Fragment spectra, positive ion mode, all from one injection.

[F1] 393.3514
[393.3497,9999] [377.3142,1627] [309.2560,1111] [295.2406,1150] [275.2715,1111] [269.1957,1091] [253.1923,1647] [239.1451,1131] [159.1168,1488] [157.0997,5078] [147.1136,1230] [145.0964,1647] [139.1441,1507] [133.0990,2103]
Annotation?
Best ion formula, uncertain: C29H45+. Observed at 5.5 min.

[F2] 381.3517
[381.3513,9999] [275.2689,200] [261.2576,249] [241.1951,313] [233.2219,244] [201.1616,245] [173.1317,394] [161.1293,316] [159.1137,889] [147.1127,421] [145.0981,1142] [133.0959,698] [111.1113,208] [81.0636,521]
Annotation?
Best ion formula, uncertain: C28H45+. Observed at 5.6 min.

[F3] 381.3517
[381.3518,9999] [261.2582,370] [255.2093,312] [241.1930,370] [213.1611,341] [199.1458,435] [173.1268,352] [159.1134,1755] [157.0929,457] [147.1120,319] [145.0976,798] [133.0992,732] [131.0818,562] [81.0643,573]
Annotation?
Best ion formula, uncertain: C28H45+. This scan alone may not settle the call. Observed at 5.6 min.

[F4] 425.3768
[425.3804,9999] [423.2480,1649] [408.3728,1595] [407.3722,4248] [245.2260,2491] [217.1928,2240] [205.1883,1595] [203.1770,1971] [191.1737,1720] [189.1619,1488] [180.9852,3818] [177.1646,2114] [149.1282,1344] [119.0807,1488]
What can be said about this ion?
The ion is C30H49O+. Observed at 5.6 min.

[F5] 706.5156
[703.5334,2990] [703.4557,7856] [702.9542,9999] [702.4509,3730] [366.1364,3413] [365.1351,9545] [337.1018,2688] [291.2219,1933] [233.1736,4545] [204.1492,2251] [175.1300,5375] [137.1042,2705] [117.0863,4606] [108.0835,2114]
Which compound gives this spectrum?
Best ion formula, uncertain: C41H73NO6P+. Another ion of the same compound would help confirm this. Some main peaks are unassigned, so the spectrum may be mixed. Observed at 5.7 min.

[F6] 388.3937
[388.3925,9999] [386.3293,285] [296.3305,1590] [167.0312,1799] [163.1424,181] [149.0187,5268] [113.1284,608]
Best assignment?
The ion is C27H50N+. Observed at 5.7 min.

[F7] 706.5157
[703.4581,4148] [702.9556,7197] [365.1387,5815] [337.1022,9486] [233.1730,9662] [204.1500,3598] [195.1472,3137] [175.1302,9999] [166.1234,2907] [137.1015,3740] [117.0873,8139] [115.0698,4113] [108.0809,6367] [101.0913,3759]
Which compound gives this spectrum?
Fragments with one fitting formula: 166.1234 C10H16NO+, 108.0809 C7H10N+. Observed at 5.7 min.

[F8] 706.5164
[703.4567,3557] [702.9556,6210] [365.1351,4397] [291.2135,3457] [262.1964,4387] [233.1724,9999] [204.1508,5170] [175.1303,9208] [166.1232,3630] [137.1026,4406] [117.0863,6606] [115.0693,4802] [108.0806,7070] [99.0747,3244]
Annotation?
Best ion formula, uncertain: C41H73NO6P+. Another ion of the same compound would help confirm this. Observed at 5.7 min.

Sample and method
Species: Homo sapiens
Acquired on: maXis
Clinical group: healthy
Material: skin
Dataset: DrugMetabolism
